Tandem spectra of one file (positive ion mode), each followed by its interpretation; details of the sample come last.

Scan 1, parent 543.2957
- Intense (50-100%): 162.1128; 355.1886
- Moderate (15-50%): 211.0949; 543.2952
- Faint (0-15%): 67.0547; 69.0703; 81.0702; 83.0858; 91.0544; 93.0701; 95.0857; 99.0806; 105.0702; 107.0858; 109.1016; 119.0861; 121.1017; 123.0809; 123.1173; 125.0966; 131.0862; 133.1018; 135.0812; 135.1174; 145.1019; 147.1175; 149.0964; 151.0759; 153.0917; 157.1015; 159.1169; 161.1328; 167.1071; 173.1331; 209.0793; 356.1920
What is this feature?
Low-mass fragments fit 173.1331 C13H17+, 162.1128 C7H16NO3+, 161.1328 C12H17+, 159.1169 C12H15+, 145.1019 C11H13+, 135.1174 C10H15+, 131.0862 C10H11+, 125.0966 C8H13O+, 119.0861 C9H11+, 109.1016 C8H13+, 107.0858 C8H11+, 105.0702 C8H9+, 99.0806 C6H11O+, 95.0857 C7H11+, 93.0701 C7H9+, 81.0702 C6H9+, 67.0547 C5H7+. Observed at 4.5 min.

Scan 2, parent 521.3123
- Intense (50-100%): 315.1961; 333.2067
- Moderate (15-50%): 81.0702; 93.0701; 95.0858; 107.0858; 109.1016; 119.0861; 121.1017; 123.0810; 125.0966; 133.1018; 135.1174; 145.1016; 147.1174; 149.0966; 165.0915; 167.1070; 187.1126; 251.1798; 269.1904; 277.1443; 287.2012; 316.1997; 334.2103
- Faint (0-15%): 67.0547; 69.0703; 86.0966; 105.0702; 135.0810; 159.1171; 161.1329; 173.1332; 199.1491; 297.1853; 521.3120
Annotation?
Low-mass fragments fit 173.1332 C13H17+, 161.1329 C12H17+, 159.1171 C12H15+, 149.0966 C10H13O+, 147.1174 C11H15+, 145.1016 C11H13+, 135.1174 C10H15+, 135.0810 C9H11O+, 125.0966 C8H13O+, 123.0810 C8H11O+, 119.0861 C9H11+, 109.1016 C8H13+, 107.0858 C8H11+, 105.0702 C8H9+, 95.0858 C7H11+, 93.0701 C7H9+, 86.0966 C5H12N+, 81.0702 C6H9+, 69.0703 C5H9+, 67.0547 C5H7+. Observed at 4.5 min.

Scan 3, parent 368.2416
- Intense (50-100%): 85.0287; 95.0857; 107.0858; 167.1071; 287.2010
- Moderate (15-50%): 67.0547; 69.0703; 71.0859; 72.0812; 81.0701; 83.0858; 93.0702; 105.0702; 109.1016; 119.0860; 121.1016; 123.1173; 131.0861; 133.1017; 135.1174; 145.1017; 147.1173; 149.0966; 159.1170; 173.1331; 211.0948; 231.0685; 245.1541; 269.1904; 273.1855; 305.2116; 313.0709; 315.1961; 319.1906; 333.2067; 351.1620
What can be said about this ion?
Best ion formula, uncertain: C18H35NNaO5+. Another ion of the same compound would help confirm this. (p = 0.83). Observed at 4.6 min.
Fragment ions: m/z 67.0547 C5H7+; m/z 69.0703 C5H9+; m/z 71.0859 C5H11+; m/z 72.0812 C4H10N+; m/z 81.0701 C6H9+; m/z 83.0858 C6H11+; m/z 85.0287 C4H5O2+; m/z 93.0702 C7H9+; m/z 95.0857 C7H11+; m/z 105.0702 C8H9+; m/z 107.0858 C8H11+; m/z 109.1016 C8H13+; m/z 119.0860 C9H11+; m/z 123.1173 C9H15+; m/z 131.0861 C10H11+; m/z 135.1174 C10H15+; m/z 145.1017 C11H13+; m/z 147.1173 C11H15+; m/z 149.0966 C10H13O+; m/z 159.1170 C12H15+; m/z 167.1071 C10H15O2+; m/z 173.1331 C13H17+; m/z 211.0948 C9H16NaO4+; m/z 245.1541 C16H21O2+; m/z 273.1855 C18H25O2+ (H10NNaO3 lost)

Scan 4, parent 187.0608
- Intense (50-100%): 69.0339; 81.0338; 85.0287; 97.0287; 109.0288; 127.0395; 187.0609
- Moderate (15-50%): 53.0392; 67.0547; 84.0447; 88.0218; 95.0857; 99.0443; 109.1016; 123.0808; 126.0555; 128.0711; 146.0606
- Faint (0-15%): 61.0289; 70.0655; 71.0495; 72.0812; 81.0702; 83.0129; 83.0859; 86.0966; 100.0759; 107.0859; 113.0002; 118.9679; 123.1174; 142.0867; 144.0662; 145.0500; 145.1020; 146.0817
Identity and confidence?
Losses from the precursor: C2H2O to 145.0500, C2H4O2 to 127.0395. Low-mass fragments fit 145.0500 C6H9O4+, 127.0395 C6H7O3+, 126.0555 C6H8NO2+, 109.0288 C6H5O2+, 99.0443 C5H7O2+, 97.0287 C5H5O2+, 85.0287 C4H5O2+, 84.0447 C4H6NO+, 83.0859 C6H11+, 83.0129 C4H3O2+, 81.0702 C6H9+, 81.0338 C5H5O+, 71.0495 C4H7O+, 69.0339 C4H5O+, 67.0547 C5H7+, 61.0289 C2H5O2+, 53.0392 C4H5+. Possible markers: 84.0447 (glutamate or glutamine fragment). Observed at 4.7 min.

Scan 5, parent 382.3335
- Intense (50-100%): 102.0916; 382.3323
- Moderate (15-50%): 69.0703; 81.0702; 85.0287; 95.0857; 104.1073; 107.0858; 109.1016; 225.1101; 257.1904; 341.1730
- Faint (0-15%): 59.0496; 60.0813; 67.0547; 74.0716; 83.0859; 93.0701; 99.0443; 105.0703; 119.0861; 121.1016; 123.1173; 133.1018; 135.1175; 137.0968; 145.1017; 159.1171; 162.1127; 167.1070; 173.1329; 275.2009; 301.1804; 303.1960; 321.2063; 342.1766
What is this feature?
Low-mass fragments fit 173.1329 C13H17+, 162.1127 C7H16NO3+, 159.1171 C12H15+, 145.1017 C11H13+, 137.0968 C9H13O+, 135.1175 C10H15+, 123.1173 C9H15+, 119.0861 C9H11+, 109.1016 C8H13+, 107.0858 C8H11+, 105.0703 C8H9+, 104.1073 C5H14NO+, 102.0916 C5H12NO+, 99.0443 C5H7O2+, 95.0857 C7H11+, 93.0701 C7H9+, 85.0287 C4H5O2+, 83.0859 C6H11+, 81.0702 C6H9+, 74.0716 C2H8N3+, 69.0703 C5H9+, 67.0547 C5H7+, 60.0813 C3H10N+, 59.0496 C3H7O+. Possible markers: 104.1073 (choline), 85.0287 (the acylcarnitine marker). Observed at 4.8 min.

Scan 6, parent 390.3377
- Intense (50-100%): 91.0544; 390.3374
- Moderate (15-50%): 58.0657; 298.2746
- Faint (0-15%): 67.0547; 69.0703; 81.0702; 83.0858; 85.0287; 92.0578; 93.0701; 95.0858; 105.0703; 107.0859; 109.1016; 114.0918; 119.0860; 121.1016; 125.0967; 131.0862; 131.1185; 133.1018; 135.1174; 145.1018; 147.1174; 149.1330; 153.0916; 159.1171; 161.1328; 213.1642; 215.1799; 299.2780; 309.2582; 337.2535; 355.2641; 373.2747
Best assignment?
Best ion formula, uncertain: C25H44NO2+. (p = 0.55). Observed at 4.8 min.
Fragment ions: m/z 58.0657 C3H8N+; m/z 67.0547 C5H7+; m/z 69.0703 C5H9+; m/z 81.0702 C6H9+; m/z 83.0858 C6H11+; m/z 85.0287 C4H5O2+; m/z 91.0544 C7H7+; m/z 93.0701 C7H9+; m/z 95.0858 C7H11+; m/z 105.0703 C8H9+; m/z 107.0859 C8H11+; m/z 109.1016 C8H13+; m/z 114.0918 C6H12NO+; m/z 119.0860 C9H11+; m/z 125.0967 C8H13O+; m/z 135.1174 C10H15+; m/z 145.1018 C11H13+; m/z 147.1174 C11H15+; m/z 149.1330 C11H17+; m/z 159.1171 C12H15+; m/z 161.1328 C12H17+; m/z 215.1799 C16H23+; m/z 298.2746 C18H36NO2+ (C7H8 lost); m/z 309.2582 C23H33+ (C2H11NO2 lost); m/z 390.3374 C25H44NO2+ (precursor)

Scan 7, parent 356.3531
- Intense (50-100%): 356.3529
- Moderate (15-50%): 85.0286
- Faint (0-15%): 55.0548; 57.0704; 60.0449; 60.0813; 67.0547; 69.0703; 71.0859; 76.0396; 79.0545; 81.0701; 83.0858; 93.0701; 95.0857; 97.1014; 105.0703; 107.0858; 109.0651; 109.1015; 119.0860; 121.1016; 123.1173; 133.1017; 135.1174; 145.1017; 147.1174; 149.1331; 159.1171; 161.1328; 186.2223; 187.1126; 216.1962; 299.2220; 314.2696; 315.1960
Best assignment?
Candidate ion formulas, none certain: C22H46NO2+, score 0.89. The first would be C22H45NO2 as [M+H]+. If C22H46NO2+: peaks explained: 216.1962 C12H26NO2+, 186.2223 C12H28N+, 161.1328 C12H17+, 149.1331 C11H17+, 147.1174 C11H15+, 135.1174 C10H15+, 123.1173 C9H15+, 119.0860 C9H11+, 109.1015 C8H13+, 109.0651 C7H9O+, 107.0858 C8H11+, 105.0703 C8H9+, 97.1014 C7H13+, 95.0857 C7H11+, 93.0701 C7H9+, 85.0286 C4H5O2+, 83.0858 C6H11+, 81.0701 C6H9+, 79.0545 C6H7+, 76.0396 C2H6NO2+, 71.0859 C5H11+, 69.0703 C5H9+, 67.0547 C5H7+, 60.0813 C3H10N+, 60.0449 C2H6NO+, 57.0704 C4H9+, 55.0548 C4H7+. Observed at 4.9 min.

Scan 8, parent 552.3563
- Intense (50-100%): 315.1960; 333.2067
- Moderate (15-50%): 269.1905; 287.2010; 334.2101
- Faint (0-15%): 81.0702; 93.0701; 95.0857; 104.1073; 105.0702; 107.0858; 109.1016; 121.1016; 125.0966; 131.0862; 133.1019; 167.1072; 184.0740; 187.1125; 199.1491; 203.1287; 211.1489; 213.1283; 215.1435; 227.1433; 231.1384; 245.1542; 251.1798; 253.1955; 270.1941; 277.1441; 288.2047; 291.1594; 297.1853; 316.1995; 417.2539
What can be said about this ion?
Low-mass fragments fit 107.0858 C8H11+, 104.1073 C5H14NO+. Observed at 5.0 min.

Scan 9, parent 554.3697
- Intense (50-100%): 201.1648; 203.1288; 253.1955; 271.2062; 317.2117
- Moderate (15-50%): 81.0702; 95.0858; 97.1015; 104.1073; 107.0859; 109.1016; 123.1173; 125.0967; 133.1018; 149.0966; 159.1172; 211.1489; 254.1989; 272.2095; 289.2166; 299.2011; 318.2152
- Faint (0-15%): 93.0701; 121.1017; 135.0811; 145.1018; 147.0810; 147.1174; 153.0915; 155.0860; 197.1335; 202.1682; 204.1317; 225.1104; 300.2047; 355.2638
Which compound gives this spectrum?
Best ion formula, uncertain: C30H52NO8+. (p = 0.70). Observed at 5.1 min.
Fragment ions: m/z 81.0702 C6H9+; m/z 93.0701 C7H9+; m/z 95.0858 C7H11+; m/z 97.1015 C7H13+; m/z 107.0859 C8H11+; m/z 109.1016 C8H13+; m/z 123.1173 C9H15+; m/z 125.0967 C8H13O+; m/z 135.0811 C9H11O+; m/z 145.1018 C11H13+; m/z 147.0810 C10H11O+; m/z 147.1174 C11H15+; m/z 149.0966 C10H13O+; m/z 153.0915 C9H13O2+; m/z 155.0860 C12H11+; m/z 159.1172 C12H15+; m/z 197.1335 C15H17+; m/z 201.1648 C15H21+; m/z 203.1288 C10H19O4+; m/z 211.1489 C16H19+; m/z 253.1955 C19H25+; m/z 271.2062 C19H27O+; m/z 289.2166 C19H29O2+; m/z 299.2011 C20H27O2+; m/z 317.2117 C20H29O3+

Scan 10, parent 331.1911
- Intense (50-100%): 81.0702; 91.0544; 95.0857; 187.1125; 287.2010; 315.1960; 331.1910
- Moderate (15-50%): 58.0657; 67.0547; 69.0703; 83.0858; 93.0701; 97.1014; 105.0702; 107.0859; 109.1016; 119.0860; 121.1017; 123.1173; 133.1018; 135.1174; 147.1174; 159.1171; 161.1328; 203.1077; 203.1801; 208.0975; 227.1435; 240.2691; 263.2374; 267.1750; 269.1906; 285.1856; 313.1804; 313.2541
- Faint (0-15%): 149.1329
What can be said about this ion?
The ion is C20H27O4+. (p = 0.99). Observed at 5.1 min.
Fragment ions: m/z 67.0547 C5H7+; m/z 69.0703 C5H9+; m/z 81.0702 C6H9+; m/z 83.0858 C6H11+; m/z 91.0544 C7H7+; m/z 93.0701 C7H9+; m/z 95.0857 C7H11+; m/z 97.1014 C7H13+; m/z 105.0702 C8H9+; m/z 107.0859 C8H11+; m/z 109.1016 C8H13+; m/z 119.0860 C9H11+; m/z 123.1173 C9H15+; m/z 135.1174 C10H15+; m/z 147.1174 C11H15+; m/z 149.1329 C11H17+; m/z 159.1171 C12H15+; m/z 161.1328 C12H17+; m/z 187.1125 C13H15O+; m/z 203.1077 C13H15O2+; m/z 203.1801 C15H23+; m/z 227.1435 C16H19O+; m/z 267.1750 C19H23O+ (CH2O2 + H2O lost); m/z 269.1906 C19H25O+ (CH2O3 lost); m/z 285.1856 C19H25O2+ (CH2O2 lost); m/z 287.2010 C19H27O2+ (CO2 lost); m/z 313.1804 C20H25O3+ (H2O lost); m/z 331.1910 C20H27O4+ (precursor)

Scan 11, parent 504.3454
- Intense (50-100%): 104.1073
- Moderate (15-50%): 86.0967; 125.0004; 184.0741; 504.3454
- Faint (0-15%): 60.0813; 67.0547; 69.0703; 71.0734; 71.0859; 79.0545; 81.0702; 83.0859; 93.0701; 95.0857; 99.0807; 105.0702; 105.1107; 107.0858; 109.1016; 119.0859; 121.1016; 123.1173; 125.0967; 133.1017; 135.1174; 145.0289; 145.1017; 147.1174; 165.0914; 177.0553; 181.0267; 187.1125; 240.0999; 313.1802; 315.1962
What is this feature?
Ion C26H51NO6P+, likely [M+H]+ of C26H50NO6P; structure open. (p = 0.90). Observed at 5.1 min.
Fragment ions: m/z 60.0813 C3H10N+; m/z 67.0547 C5H7+; m/z 81.0702 C6H9+; m/z 86.0967 C5H12N+; m/z 95.0857 C7H11+; m/z 104.1073 C5H14NO+; m/z 107.0858 C8H11+; m/z 109.1016 C8H13+; m/z 125.0004 C2H6O4P+; m/z 177.0553 C10H9O3+; m/z 181.0267 C5H10O5P+; m/z 184.0741 C5H15NO4P+; m/z 187.1125 C13H15O+; m/z 240.0999 C8H19NO5P+; m/z 504.3454 C26H51NO6P+ (precursor)

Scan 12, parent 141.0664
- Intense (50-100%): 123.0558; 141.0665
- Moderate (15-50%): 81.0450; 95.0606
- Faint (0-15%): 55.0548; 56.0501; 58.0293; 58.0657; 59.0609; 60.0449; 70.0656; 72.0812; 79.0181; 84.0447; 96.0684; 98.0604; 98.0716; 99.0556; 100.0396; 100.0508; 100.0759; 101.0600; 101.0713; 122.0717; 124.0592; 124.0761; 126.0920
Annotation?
[M+H]+ of C6H8N2O2; a weak lead is imidazole propionate, O=C(O)CCc1c[nH]cn1 or something close to it. (p = 0.52). Observed at 5.8 min.
Chance of each structure for C6H8N2O2 [M+H]+: imidazole propionate, O=C(O)CCc1c[nH]cn1 0.43; 2-(1,2-dihydropyrazin-2-yl)acetic acid, O=C(O)CC1C=NC=CN1 0.05; something else 0.52
Fragment ions: m/z 59.0609 C2H7N2+ (C4H2O2 lost); m/z 60.0449 C2H6NO+ (C4H3NO lost); m/z 79.0181 C5H3O+ (CH6N2O lost); m/z 81.0450 C4H5N2+ (C2H4O2 lost); m/z 95.0606 C5H7N2+ (CH2O2 lost); m/z 99.0556 C4H7N2O+ (C2H2O lost); m/z 101.0600 C5H9O2+ (CN2 lost); m/z 123.0558 C6H7N2O+ (H2O lost); m/z 141.0665 C6H9N2O2+ (precursor)

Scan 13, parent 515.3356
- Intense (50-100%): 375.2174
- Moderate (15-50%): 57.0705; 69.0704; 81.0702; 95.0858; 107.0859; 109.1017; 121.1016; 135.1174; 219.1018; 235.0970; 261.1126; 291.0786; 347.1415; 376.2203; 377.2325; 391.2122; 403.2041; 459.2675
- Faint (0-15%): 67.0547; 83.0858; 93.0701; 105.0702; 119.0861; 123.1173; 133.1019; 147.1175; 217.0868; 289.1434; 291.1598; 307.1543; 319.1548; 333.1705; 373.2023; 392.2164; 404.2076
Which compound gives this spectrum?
Low-mass fragments fit 147.1175 C11H15+, 135.1174 C10H15+, 123.1173 C9H15+, 119.0861 C9H11+, 109.1017 C8H13+, 107.0859 C8H11+, 105.0702 C8H9+, 95.0858 C7H11+, 93.0701 C7H9+, 83.0858 C6H11+, 81.0702 C6H9+, 69.0704 C5H9+, 67.0547 C5H7+, 57.0705 C4H9+. Observed at 5.9 min.

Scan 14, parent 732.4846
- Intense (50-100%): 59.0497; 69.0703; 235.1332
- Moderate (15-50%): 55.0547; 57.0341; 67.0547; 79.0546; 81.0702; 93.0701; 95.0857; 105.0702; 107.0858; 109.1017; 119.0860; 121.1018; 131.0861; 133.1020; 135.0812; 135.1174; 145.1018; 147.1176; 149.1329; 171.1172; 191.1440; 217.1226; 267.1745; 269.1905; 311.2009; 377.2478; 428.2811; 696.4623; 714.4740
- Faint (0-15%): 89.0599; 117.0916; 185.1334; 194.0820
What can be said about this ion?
Losses from the precursor: H2O to 714.4740. Candidate ion formulas, none certain: C45H66NO7+, score 0.70. The first would be C45H65NO7 as [M+H]+. If C45H66NO7+: peaks explained: 714.4740 C45H64NO6+, 696.4623 C45H62NO5+, 428.2811 C26H38NO4+, 377.2478 C26H33O2+, 311.2009 C21H27O2+, 269.1905 C19H25O+, 267.1745 C19H23O+, 235.1332 C14H19O3+, 217.1226 C14H17O2+, 194.0820 C10H12NO3+, 191.1440 C13H19O+, 185.1334 C14H17+, 171.1172 C13H15+, 149.1329 C11H17+, 147.1176 C11H15+, 145.1018 C11H13+, 135.1174 C10H15+, 135.0812 C9H11O+, 131.0861 C10H11+, 119.0860 C9H11+, 117.0916 C6H13O2+, 109.1017 C8H13+, 107.0858 C8H11+, 105.0702 C8H9+, 95.0857 C7H11+, 93.0701 C7H9+, 81.0702 C6H9+, 79.0546 C6H7+, 69.0703 C5H9+, 67.0547 C5H7+, 59.0497 C3H7O+, 57.0341 C3H5O+, 55.0547 C4H7+. Observed at 6.0 min.

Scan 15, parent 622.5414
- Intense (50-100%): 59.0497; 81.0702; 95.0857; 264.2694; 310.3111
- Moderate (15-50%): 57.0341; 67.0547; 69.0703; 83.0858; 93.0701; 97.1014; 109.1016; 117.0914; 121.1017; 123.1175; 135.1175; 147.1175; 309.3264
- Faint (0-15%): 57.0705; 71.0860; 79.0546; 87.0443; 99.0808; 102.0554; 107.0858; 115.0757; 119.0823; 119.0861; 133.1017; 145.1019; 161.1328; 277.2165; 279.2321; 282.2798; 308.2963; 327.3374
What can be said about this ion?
Candidate ion formulas, none certain: C38H72NO5+, score 0.90. If C38H72NO5+: peaks explained: 310.3111 C20H40NO+, 308.2963 C20H38NO+, 282.2798 C18H36NO+, 279.2321 C18H31O2+, 277.2165 C18H29O2+, 264.2694 C18H34N+, 161.1328 C12H17+, 147.1175 C11H15+, 145.1019 C11H13+, 135.1175 C10H15+, 123.1175 C9H15+, 119.0861 C9H11+, 117.0914 C6H13O2+, 115.0757 C6H11O2+, 109.1016 C8H13+, 107.0858 C8H11+, 99.0808 C6H11O+, 97.1014 C7H13+, 95.0857 C7H11+, 93.0701 C7H9+, 87.0443 C4H7O2+, 83.0858 C6H11+, 81.0702 C6H9+, 79.0546 C6H7+, 71.0860 C5H11+, 69.0703 C5H9+, 67.0547 C5H7+, 59.0497 C3H7O+, 57.0705 C4H9+, 57.0341 C3H5O+. Observed at 6.4 min.

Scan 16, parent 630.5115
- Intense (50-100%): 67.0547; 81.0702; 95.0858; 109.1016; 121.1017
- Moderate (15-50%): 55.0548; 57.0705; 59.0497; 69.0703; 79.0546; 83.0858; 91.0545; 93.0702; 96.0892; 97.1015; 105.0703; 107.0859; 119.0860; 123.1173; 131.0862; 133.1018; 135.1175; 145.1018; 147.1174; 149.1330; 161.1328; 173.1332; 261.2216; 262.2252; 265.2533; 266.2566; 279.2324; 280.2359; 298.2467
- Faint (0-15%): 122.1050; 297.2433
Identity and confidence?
Candidate ion formulas, none certain: C39H68NO5+, score 0.64. The first would be C39H64O5 as [M+NH4]+. If C39H68NO5+: peaks explained: 297.2433 C18H33O3+, 279.2324 C18H31O2+, 265.2533 C18H33O+, 261.2216 C18H29O+, 173.1332 C13H17+, 161.1328 C12H17+, 149.1330 C11H17+, 147.1174 C11H15+, 145.1018 C11H13+, 135.1175 C10H15+, 131.0862 C10H11+, 123.1173 C9H15+, 119.0860 C9H11+, 109.1016 C8H13+, 107.0859 C8H11+, 105.0703 C8H9+, 97.1015 C7H13+, 95.0858 C7H11+, 93.0702 C7H9+, 91.0545 C7H7+, 83.0858 C6H11+, 81.0702 C6H9+, 79.0546 C6H7+, 69.0703 C5H9+, 67.0547 C5H7+, 59.0497 C3H7O+, 57.0705 C4H9+, 55.0548 C4H7+. Observed at 6.4 min.

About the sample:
Organism or sample type: Mus musculus
Instrument: Q-Exactive
Sample: material: feces
Title: assorted dataset
Keywords: hypoxia atherosclerosis sleep apnea
